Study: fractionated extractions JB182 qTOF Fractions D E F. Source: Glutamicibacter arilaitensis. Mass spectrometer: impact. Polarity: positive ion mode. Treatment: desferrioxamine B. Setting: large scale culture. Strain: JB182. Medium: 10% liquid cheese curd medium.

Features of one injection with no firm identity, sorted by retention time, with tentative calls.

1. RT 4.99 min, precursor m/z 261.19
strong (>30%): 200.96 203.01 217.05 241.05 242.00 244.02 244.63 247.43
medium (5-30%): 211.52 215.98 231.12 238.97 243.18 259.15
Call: Tentative composition C17H25O2+. The call may need more than this one scan.

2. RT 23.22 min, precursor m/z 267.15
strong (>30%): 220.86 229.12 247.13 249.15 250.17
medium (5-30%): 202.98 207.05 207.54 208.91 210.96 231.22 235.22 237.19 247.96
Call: Tentative composition C10H23N2O6+. The call may need more than this one scan.
